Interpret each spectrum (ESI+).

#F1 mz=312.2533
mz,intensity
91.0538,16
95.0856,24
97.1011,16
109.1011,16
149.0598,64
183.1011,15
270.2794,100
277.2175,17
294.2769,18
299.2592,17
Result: Ion formula probably C18H34NO3+. Retention time: 933 s.

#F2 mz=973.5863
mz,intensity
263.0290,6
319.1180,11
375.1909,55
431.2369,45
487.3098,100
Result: Ion formula probably C58H87O8P2+. A better scan would help confirm this. Retention time: 941 s.
Candidates for C29H43O4P [2M+H]+, with the chance of each: CC(C)(C)c1cc2c(c(C(C)(C)C)c1)OP(=O)(O)Oc1c(cc(C(C)(C)C)cc1C(C)(C)C)C2: 0.30 | not listed: 0.70
Peak formulas, by exact mass: m/z 487.3098 C26H49O4P2+

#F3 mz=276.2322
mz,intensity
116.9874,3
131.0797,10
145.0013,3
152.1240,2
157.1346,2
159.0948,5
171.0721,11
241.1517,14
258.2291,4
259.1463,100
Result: The ion is C18H30NO+. A better scan would help confirm this. Some main peaks are unassigned, so the spectrum may be mixed. Retention time: 986 s.

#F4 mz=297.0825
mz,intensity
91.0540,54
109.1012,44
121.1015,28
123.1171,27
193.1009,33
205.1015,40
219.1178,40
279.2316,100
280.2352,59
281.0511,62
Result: Fragments with one fitting formula: 91.0540 C7H7+. Retention time: 987 s.

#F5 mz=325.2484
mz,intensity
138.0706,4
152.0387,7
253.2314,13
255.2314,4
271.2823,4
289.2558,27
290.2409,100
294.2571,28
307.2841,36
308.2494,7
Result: Ion formula probably C18H33N2O3+. A better scan would help confirm this. Some main peaks are unassigned, so the spectrum may be mixed. Retention time: 959 s.

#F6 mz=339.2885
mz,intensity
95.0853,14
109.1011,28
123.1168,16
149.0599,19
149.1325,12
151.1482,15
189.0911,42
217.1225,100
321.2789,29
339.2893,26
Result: The ion is C21H39O3+. Retention time: 907 s.

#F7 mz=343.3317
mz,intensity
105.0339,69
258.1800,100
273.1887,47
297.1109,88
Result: Ion formula probably C20H43N2O2+. A better scan would help confirm this. Retention time: 971 s.

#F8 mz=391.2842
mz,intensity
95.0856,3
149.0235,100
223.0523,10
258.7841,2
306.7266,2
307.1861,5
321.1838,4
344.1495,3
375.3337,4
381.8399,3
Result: Tentatively Diisooctyl phthalate, CC(C)CCCCCOC(=O)c1ccccc1C(=O)OCCCCCC(C)C or a related isomer (C24H38O4, [M+H]+). Likely class: Benzene and substituted derivatives. Retention time: 991 s.
Candidates for C24H38O4 [M+H]+, with the chance of each: Diisooctyl phthalate, CC(C)CCCCCOC(=O)c1ccccc1C(=O)OCCCCCC(C)C: 0.09 | Dioctyl Phthalate, CCCCCCCCOC(=O)c1ccccc1C(=O)OCCCCCCCC: 0.08 | Di-n-2-propylpentylphthalate, CCCC(CCC)COC(=O)c1ccccc1C(=O)OCC(CCC)CCC: 0.05 | not listed: 0.78
Peak formulas, by exact mass: m/z 149.0235 C8H5O3+

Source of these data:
Organism or sample type: Homo sapiens
Instrument: LTQ Orbitrap Velos
Material: Calu-3 2B4 cells
Treatment: mock infection
Time: 18 hours
Method: lipidomics, positive mode
Project: Human Calu-3 cell lipidome response to an icMERS coronavirus
